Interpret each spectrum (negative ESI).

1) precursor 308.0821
strong (>30%): 79.957 89.007 [C3H5OS-] 124.007 [C2H6NO3S-] 148.053 [C9H8O2-•] 165.056 [C9H9O3-] 179.038 [C6H11O4S-] 308.081 [C11H18NO7S- (precursor)]
medium (5-30%): 71.014 [C3H3O2-] 80.965 [HO3S-] 97.029 [C5H5O2-] 106.981 [C2H3O3S-] 109.029 [C6H5O2-] 137.024 [C7H5O3-] 147.045 [C9H7O2-] 216.981 217.989 [C7H6O6S-•] 229.054 [C10H13O4S- loss of CH5NO3] 245.013 [C9H9O6S- loss of C2H9NO]
Ion formula probably C11H18NO7S-. Confidence 0.77. Collision energy 40.

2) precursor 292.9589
strong (>30%): 85.029 [C4H5O2-] 96.959 [HO4S-]
medium (5-30%): 111.008 [C5H3O3-] 152.917
weak (<5%): 78.958 79.956 86.032 129.018 [C5H5O4-] 135.914 136.939 150.032 166.894
C6H6NaO10S-; most likely C6H8O10S as [M+Na-2H]-. No structure assigned. This ion alone may not settle the call. Confidence 0.85. Collision energy 50.

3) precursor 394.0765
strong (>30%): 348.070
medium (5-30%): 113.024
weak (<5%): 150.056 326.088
Mass differences fit CH2O2 to 348.070. Fragments with one fitting formula: 113.024 C5H5O3-. Collision energy 25.

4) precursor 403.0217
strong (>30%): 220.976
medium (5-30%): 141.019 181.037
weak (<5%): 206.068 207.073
Tentative formulas, best first: C12H13N4O8P2-, score 0.10. Collision energy 25.

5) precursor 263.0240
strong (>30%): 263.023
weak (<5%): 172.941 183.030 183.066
Probably not a sample metabolite as such: calcium adduct ion, CaC11H11O5-. Confidence 0.67. Collision energy 10.

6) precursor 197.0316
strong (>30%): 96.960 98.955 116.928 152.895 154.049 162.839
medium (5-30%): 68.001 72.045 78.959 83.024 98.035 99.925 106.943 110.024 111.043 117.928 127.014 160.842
Ion formula C6H5N4O4-; adduct and structure open. This scan alone may not settle the call. Much of the strong signal is not assigned to this ion. Collision energy 50.

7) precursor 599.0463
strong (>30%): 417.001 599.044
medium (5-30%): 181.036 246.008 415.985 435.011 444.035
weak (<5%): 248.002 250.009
Tentative formulas, best first: C23H20O17P-, score 0.45. Collision energy 15.

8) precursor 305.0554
strong (>30%): 137.036 [C6H5N2O2-] 305.055 [C11H14ClN2O6- (precursor)]
medium (5-30%): 174.956 [C4ClN2O4-] 269.078 [C11H13N2O6- loss of HCl]
Ion formula probably C11H14ClN2O6-. Confidence 0.66. Collision energy 15.

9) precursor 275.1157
strong (>30%): 231.125 [C12H15N4O- loss of CO2] 275.115 [C13H15N4O3- (precursor)]
medium (5-30%): 108.045 [C6H6NO-] 122.049 [C6H6N2O-•] 122.072 [C6H8N3-] 124.007 135.056 [C7H7N2O-] 144.045 [C9H6NO-] 146.028 187.088 [C11H11N2O- loss of C2H4N2O2] 188.119 [C11H14N3- loss of C2HNO3] 190.051 [C10H8NO3- loss of C3H7N3] 195.066 [C11H7N4- loss of C2H8O3] 215.002 229.109 [C12H13N4O- loss of CH2O2] 231.077 [C12H11N2O3- loss of CH4N2]
weak (<5%): 86.025 [C3H4NO2-] 146.061 [C9H8NO-]
Ion formula probably C13H15N4O3-. Confidence 0.72. Collision energy 25.

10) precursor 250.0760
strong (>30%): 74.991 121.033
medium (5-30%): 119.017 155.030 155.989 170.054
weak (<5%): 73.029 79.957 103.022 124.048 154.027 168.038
Mass differences fit C5H7NO3 to 121.033. Tentative formulas, best first: C9H16NO5S-, score 0.38. Collision energy 40.

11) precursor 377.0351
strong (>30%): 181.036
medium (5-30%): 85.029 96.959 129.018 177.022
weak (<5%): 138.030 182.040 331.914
Tentative formulas, best first: C17H13O8S-, score 0.50. Top candidate: [M-H]- of C17H14O8S. Under C17H13O8S-: main product ions: 129.018 C5H5O4-, 96.959 HO4S-, 85.029 C4H5O2-. Collision energy 30.

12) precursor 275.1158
strong (>30%): 275.115 [C13H15N4O3- (precursor)]
weak (<5%): 215.002 231.078 [C12H11N2O3- loss of CH4N2] 231.125 [C12H15N4O- loss of CO2]
Ion formula probably C13H15N4O3-. This scan alone may not settle the call. Confidence 0.71. Collision energy 10.

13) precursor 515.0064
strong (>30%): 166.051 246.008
Tentative formulas, best first: C18H15N2O12S2-, score 0.15. Collision energy 40.

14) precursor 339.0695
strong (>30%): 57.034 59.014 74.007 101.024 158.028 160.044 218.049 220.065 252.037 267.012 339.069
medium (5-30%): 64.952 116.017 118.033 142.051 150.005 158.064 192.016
Fragments with one fitting formula: 142.051 C6H8NO3-, 101.024 C4H5O3-, 59.014 C2H3O2-, 57.034 C3H5O-. Tentative formulas, best first: C11H19N2O6S2-, score 0.16. Collision energy 30.

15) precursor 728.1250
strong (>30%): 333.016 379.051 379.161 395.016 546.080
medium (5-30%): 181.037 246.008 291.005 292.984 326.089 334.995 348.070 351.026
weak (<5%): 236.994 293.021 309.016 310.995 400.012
Tentative formulas, best first: C29H31NO19P-, score 0.17. Collision energy 20.

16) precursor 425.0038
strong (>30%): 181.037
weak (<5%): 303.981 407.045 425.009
Tentative formulas, best first: C14H9N4O10S-, score 0.09. Collision energy 30.

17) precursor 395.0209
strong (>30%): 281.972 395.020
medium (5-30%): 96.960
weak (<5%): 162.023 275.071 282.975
Reads as inorganic or metal-containing ion. Confidence 0.80. Collision energy 10.

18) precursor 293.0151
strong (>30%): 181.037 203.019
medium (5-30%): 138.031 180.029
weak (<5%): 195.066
Tentative formulas, best first: C9H9O11-, score 0.85. Top candidate: [M-H]- of C9H10O11. Collision energy 30.

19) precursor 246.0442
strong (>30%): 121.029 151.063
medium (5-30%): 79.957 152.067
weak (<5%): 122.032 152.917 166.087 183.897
Tentative formulas, best first: C9H12NO5S-, score 0.87. Top candidate: [M-H]- of C9H13NO5S. Under C9H12NO5S-: main product ions: 166.087 C9H12NO2-, 121.029 C7H5O2-. Collision energy 50.

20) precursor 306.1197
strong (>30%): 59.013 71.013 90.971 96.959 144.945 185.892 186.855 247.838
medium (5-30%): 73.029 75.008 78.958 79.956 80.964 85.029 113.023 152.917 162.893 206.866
Ion formula probably C12H20NO8-. Much of the strong signal is not assigned to this ion. Collision energy 50.

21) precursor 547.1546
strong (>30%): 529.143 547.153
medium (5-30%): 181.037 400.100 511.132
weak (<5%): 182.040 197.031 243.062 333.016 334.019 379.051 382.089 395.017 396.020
Mass differences fit H2O to 529.143, 2 H2O to 511.132. Tentative formulas, best first: C29H27N2O7S-, score 0.20. Collision energy 15.

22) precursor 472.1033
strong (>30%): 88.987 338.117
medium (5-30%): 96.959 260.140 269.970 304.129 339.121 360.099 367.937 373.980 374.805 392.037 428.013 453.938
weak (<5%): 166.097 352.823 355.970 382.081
Tentative formulas, best first: C18H22N3O10S-, score 0.21. Collision energy 20.

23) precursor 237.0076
strong (>30%): 71.013 [C3H3O2-] 115.003 [C4H3O4-] 120.996 [C3H5O3S-] 152.895
medium (5-30%): 79.957 80.965 [HO3S-] 81.952 82.960 96.960 [HO4S-] 99.925 105.001 [C3H5O2S-] 116.928 151.887 152.917 156.894 156.910 164.895 218.885
C7H9O7S-; most likely C7H10O7S as [M-H]-. No structure assigned. Confidence 0.77. Collision energy 50.
Candidates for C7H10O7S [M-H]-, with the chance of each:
  4-oxo-4-(2-sulfopropoxy)but-2-enoic acid, CC(COC(=O)C=CC(=O)O)S(=O)(=O)O 0.05
  2-prop-2-enoxysulfonylbutanedioic acid, C=CCOS(=O)(=O)C(CC(=O)O)C(=O)O 0.05
  4-oxo-4-prop-2-enoxy-2-sulfobutanoic acid, C=CCOC(=O)CC(C(=O)O)S(=O)(=O)O 0.04
  1-O-prop-2-enyl 4-O-sulfo butanedioate, C=CCOC(=O)CCC(=O)OS(=O)(=O)O 0.04
  other 0.82

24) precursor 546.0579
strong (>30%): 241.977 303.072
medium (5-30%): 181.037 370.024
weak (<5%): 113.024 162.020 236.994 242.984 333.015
Mass differences fit C6H8O6 to 370.024. Tentative formulas, best first: C20H20NO15S-, score 0.11. Collision energy 30.

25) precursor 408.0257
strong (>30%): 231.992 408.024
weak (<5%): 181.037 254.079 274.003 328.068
Mass differences fit C6H8O6 to 231.992. Tentative formulas, best first: C13H16NO10P2-, score 0.14; C13H14NO12S-, score 0.13. Collision energy 10.

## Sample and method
Study organism: Homo sapiens
Dataset: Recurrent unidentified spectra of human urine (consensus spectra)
